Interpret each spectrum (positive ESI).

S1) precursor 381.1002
185.0423 13 [C6H10NaO5+] / 219.0478 243 [C6H12NaO7+] / 305.0847 12 [C10H18NaO9+ loss of C2H4O3] / 335.0956 12 [C11H20NaO10+ loss of CH2O2] / 381.1008 999 [precursor]
ID: Likely Lactobionic acid, O=C(O)C(O)C(O)C(OC1OC(CO)C(O)C(O)C1O)C(O)CO or a close isomer (C12H22O12, [M+Na]+). Elutes at 70 s. CE 35.
Possible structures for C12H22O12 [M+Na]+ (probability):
- Lactobionic acid, O=C(O)C(O)C(O)C(OC1OC(CO)C(O)C(O)C1O)C(O)CO 0.44
- melibionic acid, O=C(O)C(O)C(O)C(O)C(O)COC1OC(CO)C(O)C(O)C1O 0.05
- none of these 0.51

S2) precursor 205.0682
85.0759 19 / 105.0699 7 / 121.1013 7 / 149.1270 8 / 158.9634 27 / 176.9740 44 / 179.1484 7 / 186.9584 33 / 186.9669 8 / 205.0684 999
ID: Best ion formula, uncertain: C6H14NaO6+. Elutes at 64 s. CE 35.

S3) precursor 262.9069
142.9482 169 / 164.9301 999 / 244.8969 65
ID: Reads as inorganic or metal-containing ion. Elutes at 67 s. CE 35.

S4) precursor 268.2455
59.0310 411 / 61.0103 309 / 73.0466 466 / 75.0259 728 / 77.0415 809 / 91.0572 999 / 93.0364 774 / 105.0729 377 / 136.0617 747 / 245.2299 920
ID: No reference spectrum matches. Formula: undetermined. Elutes at 69 s. CE 35.

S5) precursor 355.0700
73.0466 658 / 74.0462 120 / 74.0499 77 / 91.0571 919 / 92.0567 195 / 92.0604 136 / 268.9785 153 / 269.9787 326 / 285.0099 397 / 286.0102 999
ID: Reads as siloxane background ion. This scan alone may not settle the call. Elutes at 68 s. CE 35.

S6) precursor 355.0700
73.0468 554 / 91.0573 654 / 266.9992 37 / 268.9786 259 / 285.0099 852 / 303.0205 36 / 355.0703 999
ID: Reads as siloxane background ion. Elutes at 67 s. CE 35.

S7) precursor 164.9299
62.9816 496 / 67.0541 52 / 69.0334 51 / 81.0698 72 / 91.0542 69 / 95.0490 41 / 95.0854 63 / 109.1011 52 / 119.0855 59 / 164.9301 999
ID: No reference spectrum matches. Formula: undetermined. Elutes at 65 s. CE 35.

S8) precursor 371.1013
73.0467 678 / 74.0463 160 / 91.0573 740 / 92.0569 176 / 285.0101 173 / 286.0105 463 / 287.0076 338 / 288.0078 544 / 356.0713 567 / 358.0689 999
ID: Reads as metal adduct ion. Elutes at 67 s. CE 35.

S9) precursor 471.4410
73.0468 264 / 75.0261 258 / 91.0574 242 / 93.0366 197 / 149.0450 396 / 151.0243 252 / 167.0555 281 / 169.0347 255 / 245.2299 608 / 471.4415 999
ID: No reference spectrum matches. Formula: undetermined. Elutes at 70 s. CE 35.

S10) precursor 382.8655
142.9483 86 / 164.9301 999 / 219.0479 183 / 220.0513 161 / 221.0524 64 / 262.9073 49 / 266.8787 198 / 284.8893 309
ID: Reads as inorganic or metal-containing ion. Elutes at 64 s. CE 35.

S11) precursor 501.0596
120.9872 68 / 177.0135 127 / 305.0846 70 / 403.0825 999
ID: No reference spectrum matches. Formula candidates: C12H26N2O13PS2+ (score 0.17, explains 93%). Losses from the precursor: H3PO4 to 403.0825. Elutes at 65 s. CE 35.

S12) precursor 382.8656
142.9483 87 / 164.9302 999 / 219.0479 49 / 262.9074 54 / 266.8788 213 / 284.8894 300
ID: Reads as inorganic or metal-containing ion. Elutes at 67 s. CE 35.

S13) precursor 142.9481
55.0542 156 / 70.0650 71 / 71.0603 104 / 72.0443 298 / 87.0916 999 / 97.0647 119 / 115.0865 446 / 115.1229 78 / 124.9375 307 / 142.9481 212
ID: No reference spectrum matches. Formula: undetermined. Losses from the precursor: H2O to 124.9375. Elutes at 64 s. CE 35.

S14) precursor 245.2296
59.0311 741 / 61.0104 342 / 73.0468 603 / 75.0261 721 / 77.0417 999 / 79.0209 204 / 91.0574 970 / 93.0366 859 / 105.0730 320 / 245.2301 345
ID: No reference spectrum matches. Formula: undetermined. Elutes at 66 s. CE 35.

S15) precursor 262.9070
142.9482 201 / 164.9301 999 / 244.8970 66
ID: Reads as inorganic or metal-containing ion. Elutes at 70 s. CE 35.

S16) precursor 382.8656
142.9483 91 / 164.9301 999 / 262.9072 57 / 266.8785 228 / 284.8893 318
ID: Reads as inorganic or metal-containing ion. Elutes at 71 s. CE 35.

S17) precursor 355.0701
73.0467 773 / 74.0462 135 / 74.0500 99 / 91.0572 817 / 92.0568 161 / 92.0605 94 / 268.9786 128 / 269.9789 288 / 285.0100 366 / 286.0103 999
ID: Reads as siloxane background ion. This scan alone may not settle the call. Elutes at 64 s. CE 35.

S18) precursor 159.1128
55.9343 124 / 70.0650 98 [C4H8N+ loss of C3H7NO2] / 72.9370 91 / 88.0756 170 [C4H10NO+ loss of C3H5NO] / 90.9476 47 / 113.1072 60 [C6H13N2+ loss of CH2O2] / 114.9714 125 / 131.1179 999 [C6H15N2O+ loss of CO] / 135.9453 70 / 159.1129 301 [precursor]
ID: [M+H]+ of C7H14N2O2; a weak lead is 4-(2-hydroxyethyl)piperazine-1-carbaldehyde, O=CN1CCN(CCO)CC1 or something close to it. The spectrum may be mixed. Elutes at 68 s. CE 35.
Possible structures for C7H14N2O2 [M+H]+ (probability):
- 4-(2-hydroxyethyl)piperazine-1-carbaldehyde, O=CN1CCN(CCO)CC1 0.42
- 2-(2-hydroxyethyl)piperazine-1-carbaldehyde, O=CN1CCNCC1CCO 0.03
- none of these 0.55

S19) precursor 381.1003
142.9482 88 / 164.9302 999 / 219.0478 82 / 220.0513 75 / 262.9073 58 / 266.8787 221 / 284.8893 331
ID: Best ion formula, uncertain: C12H22NaO12+. Some main peaks are unassigned, so the spectrum may be mixed. Elutes at 67 s. CE 35.

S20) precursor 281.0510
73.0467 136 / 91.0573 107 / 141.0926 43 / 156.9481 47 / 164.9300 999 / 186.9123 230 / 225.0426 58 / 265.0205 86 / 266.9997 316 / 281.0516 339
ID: Reads as siloxane background ion. Elutes at 68 s. CE 35.

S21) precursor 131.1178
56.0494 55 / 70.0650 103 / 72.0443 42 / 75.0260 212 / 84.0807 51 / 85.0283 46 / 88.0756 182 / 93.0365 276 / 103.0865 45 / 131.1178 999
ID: Ion formula C6H15N2O+; adduct and structure open. Possibly formed in the source. Elutes at 66 s. CE 35.

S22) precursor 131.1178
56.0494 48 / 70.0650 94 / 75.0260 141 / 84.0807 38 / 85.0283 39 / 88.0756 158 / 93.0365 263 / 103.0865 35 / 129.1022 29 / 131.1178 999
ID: Ion formula C6H15N2O+; adduct and structure open. Possibly formed in the source. Elutes at 69 s. CE 35.

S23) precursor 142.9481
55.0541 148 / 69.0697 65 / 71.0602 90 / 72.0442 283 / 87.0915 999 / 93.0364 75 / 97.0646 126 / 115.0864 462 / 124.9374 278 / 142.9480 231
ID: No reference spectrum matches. Formula: undetermined. Losses from the precursor: H2O to 124.9374. Elutes at 68 s. CE 35.

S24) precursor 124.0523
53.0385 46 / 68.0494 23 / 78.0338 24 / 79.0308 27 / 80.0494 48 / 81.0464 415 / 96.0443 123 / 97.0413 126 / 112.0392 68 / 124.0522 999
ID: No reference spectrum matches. Formula: undetermined. Losses from the precursor: HCN to 97.0413, HNCO to 81.0464. By mass alone: 96.0443 C5H6NO+, 80.0494 C5H6N+, 78.0338 C5H4N+, 68.0494 C4H6N+, 53.0385 C4H5+. Elutes at 66 s. CE 35.

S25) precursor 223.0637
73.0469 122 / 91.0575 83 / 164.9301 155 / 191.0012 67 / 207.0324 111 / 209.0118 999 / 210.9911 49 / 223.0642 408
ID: Reads as metal adduct ion. Elutes at 66 s. CE 35.

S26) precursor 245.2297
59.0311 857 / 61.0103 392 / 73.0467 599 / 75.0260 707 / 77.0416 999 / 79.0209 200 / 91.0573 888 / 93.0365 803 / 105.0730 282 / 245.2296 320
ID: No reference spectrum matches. Formula: undetermined. Elutes at 69 s. CE 35.

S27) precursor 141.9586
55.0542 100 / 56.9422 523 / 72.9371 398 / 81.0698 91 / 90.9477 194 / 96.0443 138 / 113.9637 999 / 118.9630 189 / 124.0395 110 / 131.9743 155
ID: Likely iron adduct ion: FeC3H4NO2+. Elutes at 71 s. CE 35.

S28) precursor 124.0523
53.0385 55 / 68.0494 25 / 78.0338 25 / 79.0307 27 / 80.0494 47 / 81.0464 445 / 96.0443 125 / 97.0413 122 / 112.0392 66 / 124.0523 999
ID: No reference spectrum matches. Formula: undetermined. Losses from the precursor: HCN to 97.0413, HNCO to 81.0464. By mass alone: 96.0443 C5H6NO+, 80.0494 C5H6N+, 78.0338 C5H4N+, 68.0494 C4H6N+, 53.0385 C4H5+. Elutes at 69 s. CE 35.

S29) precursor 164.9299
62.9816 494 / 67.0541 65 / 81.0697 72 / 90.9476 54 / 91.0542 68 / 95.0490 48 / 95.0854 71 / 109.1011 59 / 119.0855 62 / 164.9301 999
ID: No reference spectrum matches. Formula: undetermined. Elutes at 68 s. CE 35.

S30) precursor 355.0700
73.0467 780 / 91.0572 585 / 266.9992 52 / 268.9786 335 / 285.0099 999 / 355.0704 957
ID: Reads as siloxane background ion. Elutes at 71 s. CE 35.

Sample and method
Organism or sample type: Homo sapiens
Mass spectrometer: Thermo Orbitrap Fusion Lumos Tribrid
Method: reversed-phase positive mode
Material: pre-infusion CD19 CAR-T cells
Clinical group: leukemia
Sample metadata: sample source: CAR-T cells; outcome: Long term responders
Data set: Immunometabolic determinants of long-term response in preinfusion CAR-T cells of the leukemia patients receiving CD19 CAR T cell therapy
